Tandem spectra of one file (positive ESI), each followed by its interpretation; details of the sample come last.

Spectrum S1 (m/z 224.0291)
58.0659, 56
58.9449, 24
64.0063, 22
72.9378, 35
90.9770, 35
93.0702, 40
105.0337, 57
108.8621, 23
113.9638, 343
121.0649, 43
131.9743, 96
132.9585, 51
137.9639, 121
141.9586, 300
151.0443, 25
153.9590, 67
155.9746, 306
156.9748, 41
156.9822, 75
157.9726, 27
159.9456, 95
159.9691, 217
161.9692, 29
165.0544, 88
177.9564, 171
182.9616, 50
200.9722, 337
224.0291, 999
Likely inorganic or metal-containing ion. Confidence 0.80. Retention 1.6 min.

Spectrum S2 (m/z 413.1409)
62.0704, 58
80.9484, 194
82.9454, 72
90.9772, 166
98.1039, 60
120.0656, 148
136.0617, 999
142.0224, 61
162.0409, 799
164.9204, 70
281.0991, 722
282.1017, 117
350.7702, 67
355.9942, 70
[M+H]+ of C15H20N6O8, probably N6-Threonylcarbamoyladenosine, CC(O)C(NC(=O)Nc1ncnc2c1ncn2C1OC(CO)C(O)C1O)C(=O)O. Likely class: Purine nucleosides. Confidence 0.74. Retention 2.1 min.
Peaks:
  120.0656 C4H10NO3+ (piece *NC(C(=O)O)C(C)O)
  136.0617 C5H6N5+ protonated adenine
Structure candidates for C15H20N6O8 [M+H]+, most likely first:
  0.74 N6-Threonylcarbamoyladenosine, CC(O)C(NC(=O)Nc1ncnc2c1ncn2C1OC(CO)C(O)C1O)C(=O)O
  0.26 not listed

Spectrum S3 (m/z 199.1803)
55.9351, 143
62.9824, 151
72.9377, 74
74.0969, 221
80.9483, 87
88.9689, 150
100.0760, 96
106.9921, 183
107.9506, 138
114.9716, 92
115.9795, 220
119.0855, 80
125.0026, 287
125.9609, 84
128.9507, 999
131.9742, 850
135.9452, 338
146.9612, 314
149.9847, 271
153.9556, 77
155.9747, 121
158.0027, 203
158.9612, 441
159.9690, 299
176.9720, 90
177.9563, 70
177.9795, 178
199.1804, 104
Ion formula probably C11H23N2O+. Another ion of the same compound would help confirm this. Some main peaks are unassigned, so the spectrum may be mixed. Retention 2.8 min.

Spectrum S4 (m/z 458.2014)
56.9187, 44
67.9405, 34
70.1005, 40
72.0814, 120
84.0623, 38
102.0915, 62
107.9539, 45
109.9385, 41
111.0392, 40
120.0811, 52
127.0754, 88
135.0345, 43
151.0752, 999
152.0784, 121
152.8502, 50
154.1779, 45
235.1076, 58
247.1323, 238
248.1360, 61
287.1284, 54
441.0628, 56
Likely formula C21H28O10 ([M+NH4]+, ion C21H32NO10+). This scan alone may not settle the call. Confidence 0.92. Retention 2.9 min.
Peaks:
  127.0754 C7H11O2+
  151.0752 C9H11O2+
Structure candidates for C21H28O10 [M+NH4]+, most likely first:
  0.15 gamma-CEHC glucuronide, Cc1c(OC2OC(C(=O)O)C(O)C(O)C2O)cc2c(c1C)OC(C)(CCC(=O)O)CC2
  0.85 not listed

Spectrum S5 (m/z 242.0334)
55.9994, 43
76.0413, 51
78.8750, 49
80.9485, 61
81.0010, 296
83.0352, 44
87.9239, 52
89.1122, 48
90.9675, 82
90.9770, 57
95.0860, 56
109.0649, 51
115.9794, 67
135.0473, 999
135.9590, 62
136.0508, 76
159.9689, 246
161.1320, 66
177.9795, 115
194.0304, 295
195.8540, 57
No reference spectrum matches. No formula scored well. Mass differences fit CH4S to 194.0304. By mass alone: 109.0649 C7H9O+. Retention 3.0 min.

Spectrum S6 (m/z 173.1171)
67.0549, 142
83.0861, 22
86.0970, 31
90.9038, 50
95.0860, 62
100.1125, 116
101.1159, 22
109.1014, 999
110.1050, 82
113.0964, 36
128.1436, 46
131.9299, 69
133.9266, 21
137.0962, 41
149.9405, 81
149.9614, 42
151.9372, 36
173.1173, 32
Likely formula C9H16O3 ([M+H]+, ion C9H17O3+). Confidence 0.86. Retention 3.0 min.
Peaks:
  67.0549 C5H7+
  95.0860 C7H11+ (loss of C2H6O3)
  109.1014 C8H13+ (loss of CH2O2 + H2O)
  137.0962 C9H13O+ (loss of 2 H2O)
  173.1173 C9H17O3+ (precursor)

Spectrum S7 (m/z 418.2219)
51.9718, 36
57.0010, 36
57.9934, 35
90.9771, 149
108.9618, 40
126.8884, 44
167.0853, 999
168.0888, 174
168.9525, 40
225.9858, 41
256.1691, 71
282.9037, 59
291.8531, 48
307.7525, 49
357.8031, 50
Ion formula C23H32NO6+; adduct and structure open. This scan alone may not settle the call. Confidence 0.97. Retention 3.2 min.
Peaks:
  167.0853 C13H11+
  256.1691 C17H22NO+

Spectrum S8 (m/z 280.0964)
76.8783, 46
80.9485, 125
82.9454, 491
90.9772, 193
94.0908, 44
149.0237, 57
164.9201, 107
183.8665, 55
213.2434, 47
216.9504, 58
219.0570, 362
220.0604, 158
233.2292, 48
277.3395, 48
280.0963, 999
Ion formula probably C18H16OP+. What was isolated is the M+1 isotope of that ion. Retention 3.6 min.

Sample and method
Sample origin: Homo sapiens
Instrument: Q Exactive
Material: blood plasma
Data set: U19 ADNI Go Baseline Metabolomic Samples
Keywords: plasma
